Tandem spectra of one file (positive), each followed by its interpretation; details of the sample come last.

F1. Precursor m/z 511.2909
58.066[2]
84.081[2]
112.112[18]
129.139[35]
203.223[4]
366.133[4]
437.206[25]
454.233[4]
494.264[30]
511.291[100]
Mass differences fit NH3 to 494.264. Formula candidates: C28H39N4O5+, score 0.52. If C28H39N4O5+: peaks explained: 494.264 C28H36N3O5+, 454.233 C25H32N3O5+, 437.206 C25H29N2O5+, 203.223 C10H27N4+, 129.139 C7H17N2+, 112.112 C7H14N+, 84.081 C5H10N+, 58.066 C3H8N+. tR 6.6 min.

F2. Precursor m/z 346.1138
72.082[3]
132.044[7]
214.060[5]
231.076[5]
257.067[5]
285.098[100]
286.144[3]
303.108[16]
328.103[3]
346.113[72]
Mass differences fit HNCO to 303.108. tR 6.6 min.

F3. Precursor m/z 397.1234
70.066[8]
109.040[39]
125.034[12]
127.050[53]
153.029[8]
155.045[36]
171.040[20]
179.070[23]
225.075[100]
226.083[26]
Formula candidates: C17H21N2O9+, score 0.83. If right, neutral C17H20N2O9, [M+H]+. If C17H21N2O9+: fragments: 225.075 C11H13O5+, 179.070 C10H11O3+, 171.040 C6H7N2O4+, 155.045 C6H7N2O3+, 153.029 C6H5N2O3+, 127.050 C5H7N2O2+, 125.034 C5H5N2O2+, 109.040 C5H5N2O+, 70.066 C4H8N+. tR 6.6 min.

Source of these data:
Species: Mus musculus
Treatment: high-fat diet
Project: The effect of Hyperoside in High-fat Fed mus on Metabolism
Keywords: hyperin, intestinal flora, transcriptomics, metabolomics
